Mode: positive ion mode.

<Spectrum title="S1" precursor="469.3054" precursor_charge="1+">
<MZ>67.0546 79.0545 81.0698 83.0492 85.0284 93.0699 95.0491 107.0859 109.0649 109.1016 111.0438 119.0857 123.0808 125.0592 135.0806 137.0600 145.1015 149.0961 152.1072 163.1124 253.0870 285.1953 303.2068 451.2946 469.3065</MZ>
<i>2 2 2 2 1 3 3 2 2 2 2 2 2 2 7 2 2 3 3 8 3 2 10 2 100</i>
<annotation>"C5H7+" "C6H7+" "C6H9+" "C5H7O+" "C4H5O2+" "C7H9+" "C6H7O+" "C8H11+" "C7H9O+" "C8H13+" "C6H7O2+" "C9H11+" "C8H11O+" "C7H9O2+" "C9H11O+" "C8H9O2+" "C11H13+" "C10H13O+" "C9H14NO+" "C11H15O+" "C16H13O3+" "C18H25N2O+ (loss of C10H16O3)" "C18H27N2O2+ (loss of C10H14O2)" "C28H39N2O3+ (loss of H2O)" "C28H41N2O4+ precursor"</annotation>
</Spectrum>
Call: Best ion formula, uncertain: C28H41N2O4+. Estimated probability 0.89. Observed at 175 s.

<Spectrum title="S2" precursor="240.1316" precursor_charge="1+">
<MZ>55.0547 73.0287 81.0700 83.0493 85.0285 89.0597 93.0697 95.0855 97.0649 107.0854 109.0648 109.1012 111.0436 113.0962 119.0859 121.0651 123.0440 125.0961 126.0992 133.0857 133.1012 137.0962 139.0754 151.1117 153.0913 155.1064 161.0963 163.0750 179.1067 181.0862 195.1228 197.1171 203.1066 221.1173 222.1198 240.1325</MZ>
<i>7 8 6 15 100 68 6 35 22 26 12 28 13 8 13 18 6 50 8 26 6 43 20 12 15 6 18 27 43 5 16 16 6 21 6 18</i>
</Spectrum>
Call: Best ion formula, uncertain: C13H19O4+. The selected precursor is its M+1 isotope peak. Estimated probability 0.80. Observed at 159 s.

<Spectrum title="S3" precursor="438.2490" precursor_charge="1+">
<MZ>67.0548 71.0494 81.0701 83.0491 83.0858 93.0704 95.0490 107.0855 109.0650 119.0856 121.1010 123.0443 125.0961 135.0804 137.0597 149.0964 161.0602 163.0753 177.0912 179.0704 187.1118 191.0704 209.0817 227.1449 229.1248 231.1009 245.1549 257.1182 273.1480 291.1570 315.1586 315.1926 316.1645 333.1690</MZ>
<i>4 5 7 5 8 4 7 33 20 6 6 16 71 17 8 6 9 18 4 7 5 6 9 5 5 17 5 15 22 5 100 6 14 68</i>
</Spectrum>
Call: Small ions: 149.0964 C10H13O+, 135.0804 C9H11O+, 125.0961 C8H13O+, 123.0443 C7H7O2+, 121.1010 C9H13+, 119.0856 C9H11+, 109.0650 C7H9O+, 107.0855 C8H11+, 83.0858 C6H11+, 81.0701 C6H9+. No confident formula. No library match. Observed at 196 s.

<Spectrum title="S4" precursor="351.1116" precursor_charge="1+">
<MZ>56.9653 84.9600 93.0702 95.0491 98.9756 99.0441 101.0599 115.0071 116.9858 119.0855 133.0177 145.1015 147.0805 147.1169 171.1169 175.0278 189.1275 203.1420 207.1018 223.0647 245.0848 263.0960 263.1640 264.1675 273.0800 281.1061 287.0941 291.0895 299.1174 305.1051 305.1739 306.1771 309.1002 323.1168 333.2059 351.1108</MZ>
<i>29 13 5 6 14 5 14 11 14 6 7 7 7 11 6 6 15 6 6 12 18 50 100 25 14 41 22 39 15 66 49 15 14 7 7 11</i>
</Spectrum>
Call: Likely calcium adduct ion: CaC13H26NO5Cl+. Estimated probability 0.53. Observed at 180 s.

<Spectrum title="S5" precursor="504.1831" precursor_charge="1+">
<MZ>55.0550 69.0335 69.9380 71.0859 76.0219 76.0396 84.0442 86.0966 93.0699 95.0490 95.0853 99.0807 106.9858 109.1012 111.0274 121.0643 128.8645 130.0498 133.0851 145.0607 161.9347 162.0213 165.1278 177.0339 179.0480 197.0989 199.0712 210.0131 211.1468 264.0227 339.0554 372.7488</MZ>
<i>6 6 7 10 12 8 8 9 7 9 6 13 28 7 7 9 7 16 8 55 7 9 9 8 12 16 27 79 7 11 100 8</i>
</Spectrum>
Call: Small ions: 165.1278 C11H17O+, 145.0607 C5H9N2O3+, 130.0498 C5H8NO3+, 109.1012 C8H13+, 99.0807 C6H11O+, 95.0853 C7H11+, 95.0490 C6H7O+, 93.0699 C7H9+, 86.0966 C5H12N+, 84.0442 C4H6NO+, 76.0396 C2H6NO2+, 71.0859 C5H11+, 69.0335 C4H5O+, 55.0550 C4H7+. Tentative formulas, best first: C21H26N7O8+ (87% of fragment height). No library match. Observed at 172 s.

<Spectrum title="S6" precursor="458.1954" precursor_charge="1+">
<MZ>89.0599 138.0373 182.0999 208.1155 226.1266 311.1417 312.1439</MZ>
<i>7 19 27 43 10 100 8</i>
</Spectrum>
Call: Small ions: 89.0599 C4H9O2+. Tentative formulas, best first: C20H32N3O7S+ (100% of fragment height). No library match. Observed at 163 s.

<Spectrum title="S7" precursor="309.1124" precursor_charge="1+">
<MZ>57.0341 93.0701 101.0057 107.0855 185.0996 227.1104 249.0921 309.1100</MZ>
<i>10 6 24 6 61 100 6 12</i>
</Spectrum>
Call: Best ion formula, uncertain: C11H21N2O6S+. This spectrum alone may not be enough to confirm it. Observed at 185 s.

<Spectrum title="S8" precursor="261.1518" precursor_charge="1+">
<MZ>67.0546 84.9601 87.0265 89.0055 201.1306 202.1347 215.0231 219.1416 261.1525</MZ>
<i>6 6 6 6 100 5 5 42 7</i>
<annotation>"C5H7+ (loss of C8H18O3S)" "" "C4H7S+ (loss of C9H18O3)" "C3H5OS+ (loss of C10H20O2)" "C11H21OS+ (loss of C2H4O2)" "" "" "C11H23O2S+ (loss of C2H2O)" "C13H25O3S+ precursor"</annotation>
</Spectrum>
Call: Best ion formula, uncertain: C13H25O3S+. Estimated probability 0.62. Observed at 193 s.

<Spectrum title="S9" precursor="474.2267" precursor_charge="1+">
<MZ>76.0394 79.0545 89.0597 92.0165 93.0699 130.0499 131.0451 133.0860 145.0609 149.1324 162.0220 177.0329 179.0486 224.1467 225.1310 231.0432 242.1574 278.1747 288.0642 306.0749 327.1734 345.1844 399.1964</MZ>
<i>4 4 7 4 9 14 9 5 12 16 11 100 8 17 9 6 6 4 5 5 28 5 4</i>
<annotation>"C2H6NO2+" "C6H7+" "C4H9O2+" "C2H6NOS+" "C7H9+" "C5H8NO3+" "C4H7N2O3+" "C6H13O3+" "C5H9N2O3+" "C11H17+" "C5H8NO3S+" "" "" "C13H22NS+" "C13H21OS+" "" "C13H24NOS+" "C16H24NO3+ (loss of C5H12N2O4S)" "C10H14N3O5S+ (loss of C11H22O2)" "C10H16N3O6S+ (loss of C11H20O)" "C16H27N2O3S+ (loss of C5H9NO4)" "C16H29N2O4S+ (loss of C5H7NO3)" "C19H31N2O5S+ (loss of C2H5NO2)"</annotation>
</Spectrum>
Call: Best ion formula, uncertain: C21H36N3O7S+. Likely class: Carboxylic acids and derivatives. Estimated probability 0.78. Observed at 167 s.

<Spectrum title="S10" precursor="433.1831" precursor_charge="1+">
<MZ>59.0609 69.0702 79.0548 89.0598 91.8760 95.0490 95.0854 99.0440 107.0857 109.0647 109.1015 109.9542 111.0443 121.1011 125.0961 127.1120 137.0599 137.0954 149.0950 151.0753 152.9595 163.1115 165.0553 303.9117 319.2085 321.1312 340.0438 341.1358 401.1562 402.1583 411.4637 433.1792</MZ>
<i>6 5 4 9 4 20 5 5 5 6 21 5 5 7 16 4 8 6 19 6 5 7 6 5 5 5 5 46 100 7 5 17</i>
<annotation>"" "C5H9+" "C6H7+" "C4H9O2+" "" "C6H7O+" "C7H11+" "C5H7O2+" "C8H11+" "C7H9O+" "C8H13+" "" "C6H7O2+" "C9H13+" "C8H13O+" "C8H15O+" "C8H9O2+" "C9H13O+" "" "C9H11O2+" "" "C11H15O+" "C9H9O3+" "" "" "C15H22NaO6+ (loss of C6H8O2)" "" "C18H22NaO5+ (loss of C3H8O3)" "C20H26NaO7+ (loss of CH4O)" "" "" "C21H30NaO8+ precursor"</annotation>
</Spectrum>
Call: Best ion formula, uncertain: C21H30NaO8+. Estimated probability 0.82. Observed at 174 s.

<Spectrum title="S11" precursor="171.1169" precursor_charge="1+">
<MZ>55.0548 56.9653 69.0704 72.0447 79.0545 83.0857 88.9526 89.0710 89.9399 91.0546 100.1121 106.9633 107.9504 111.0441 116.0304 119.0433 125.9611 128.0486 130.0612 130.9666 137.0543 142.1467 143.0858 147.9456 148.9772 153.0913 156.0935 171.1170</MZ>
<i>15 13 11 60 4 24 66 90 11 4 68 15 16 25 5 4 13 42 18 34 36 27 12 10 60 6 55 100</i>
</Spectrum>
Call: Best ion formula, uncertain: C13H15+. Some main peaks are unassigned, so the spectrum may be mixed. Observed at 181 s.

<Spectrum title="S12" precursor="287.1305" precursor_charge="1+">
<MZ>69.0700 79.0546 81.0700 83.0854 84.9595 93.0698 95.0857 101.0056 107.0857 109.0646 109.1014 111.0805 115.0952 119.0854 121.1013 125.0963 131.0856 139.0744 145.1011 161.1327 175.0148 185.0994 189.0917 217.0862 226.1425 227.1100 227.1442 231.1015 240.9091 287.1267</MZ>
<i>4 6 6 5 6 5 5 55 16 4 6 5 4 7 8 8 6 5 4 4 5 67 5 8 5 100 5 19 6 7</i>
<annotation>"C5H9+" "C6H7+" "C6H9+" "C6H11+" "" "C7H9+ (loss of C7H14O4S)" "C7H11+ (loss of C7H12O4S)" "C4H5OS+ (loss of C10H18O3)" "C8H11+ (loss of C6H12O4S)" "C7H9O+ (loss of C7H14O3S)" "C8H13+ (loss of C6H10O4S)" "C7H11O+ (loss of C7H12O3S)" "" "C9H11+ (loss of C5H12O4S)" "C9H13+ (loss of C5H10O4S)" "C8H13O+ (loss of C6H10O3S)" "C10H11+ (loss of C4H12O4S)" "C8H11O2+ (loss of C6H12O2S)" "C11H13+ (loss of C3H10O4S)" "C12H17+ (loss of C2H6O4S)" "" "C10H17OS+ (loss of C4H6O3)" "C12H13O2+ (loss of C2H10O2S)" "" "" "C12H19O2S+ (loss of C2H4O2)" "" "" "" ""</annotation>
</Spectrum>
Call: Likely formula C14H22O4S ([M+H]+, ion C14H23O4S+). Estimated probability 0.73. Observed at 193 s.

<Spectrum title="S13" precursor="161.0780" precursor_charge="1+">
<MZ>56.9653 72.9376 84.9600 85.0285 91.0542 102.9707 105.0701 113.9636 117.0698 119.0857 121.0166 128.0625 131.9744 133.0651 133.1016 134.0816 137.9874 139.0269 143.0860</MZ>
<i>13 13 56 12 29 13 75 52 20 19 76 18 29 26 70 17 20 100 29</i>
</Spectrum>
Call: Small ions: 85.0285 C4H5O2+. No confident formula. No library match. Observed at 195 s.

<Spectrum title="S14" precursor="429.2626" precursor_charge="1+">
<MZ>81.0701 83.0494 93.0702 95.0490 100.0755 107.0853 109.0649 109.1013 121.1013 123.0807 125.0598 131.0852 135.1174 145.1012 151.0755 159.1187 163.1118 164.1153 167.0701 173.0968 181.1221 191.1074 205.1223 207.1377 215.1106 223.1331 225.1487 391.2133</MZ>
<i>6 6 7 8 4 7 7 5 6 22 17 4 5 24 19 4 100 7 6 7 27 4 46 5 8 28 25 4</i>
<annotation>"C6H9+" "C5H7O+" "C7H9+" "C6H7O+" "" "C8H11+" "C7H9O+" "C8H13+" "C9H13+" "C8H11O+" "C7H9O2+" "C10H11+" "C10H15+" "C11H13+" "C9H11O2+" "" "C11H15O+" "" "C9H11O3+" "C12H13O+" "C11H17O2+" "C12H15O2+" "C13H17O2+" "C13H19O2+" "" "C13H19O3+" "C13H21O3+" ""</annotation>
</Spectrum>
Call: Best ion formula, uncertain: C26H37O5+. Estimated probability 0.65. Observed at 193 s.

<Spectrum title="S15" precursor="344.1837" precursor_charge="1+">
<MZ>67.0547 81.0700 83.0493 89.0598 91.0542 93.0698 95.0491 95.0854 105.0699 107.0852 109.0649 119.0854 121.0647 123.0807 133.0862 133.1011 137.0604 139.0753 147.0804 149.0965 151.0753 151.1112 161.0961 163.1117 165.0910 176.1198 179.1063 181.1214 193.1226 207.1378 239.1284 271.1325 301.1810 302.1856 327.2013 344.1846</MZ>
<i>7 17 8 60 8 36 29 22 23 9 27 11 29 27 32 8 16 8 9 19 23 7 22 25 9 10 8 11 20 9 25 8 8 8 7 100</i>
<annotation>"C5H7+" "C6H9+" "C5H7O+" "" "C7H7+" "C7H9+" "C6H7O+" "C7H11+" "C8H9+" "C8H11+" "C7H9O+" "C9H11+" "C8H9O+" "C8H11O+" "" "C10H13+" "C8H9O2+" "C8H11O2+" "C10H11O+ (loss of C8H16NNaO3)" "C10H13O+ (loss of C8H14NNaO3)" "C9H11O2+ (loss of C9H16NNaO2)" "C10H15O+ (loss of C8H12NNaO3)" "C11H13O+ (loss of C7H14NNaO3)" "C11H15O+ (loss of C7H12NNaO3)" "C10H13O2+ (loss of C8H14NNaO2)" "C12H16O+•" "C11H15O2+ (loss of C7H12NNaO2)" "C11H17O2+ (loss of C7H10NNaO2)" "C12H17O2+ (loss of C6H10NNaO2)" "C13H19O2+ (loss of C5H8NNaO2)" "C13H19O4+ (loss of C5H8NNa)" "C17H19O3+ (loss of CH8NNaO)" "" "C17H27NaO3+•" "" "C18H27NNaO4+ precursor"</annotation>
</Spectrum>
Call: Likely formula C18H27NO4 ([M+Na]+, ion C18H27NNaO4+). This ion alone may not settle the call. Estimated probability 0.75. Observed at 167 s.

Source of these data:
Source given for the study: environmental samples
Instrument: Q Exactive
Preparation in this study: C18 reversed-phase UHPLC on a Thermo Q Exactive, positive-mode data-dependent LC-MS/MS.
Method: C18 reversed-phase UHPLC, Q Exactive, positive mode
Study: EMP 500 Metabolomics
Repository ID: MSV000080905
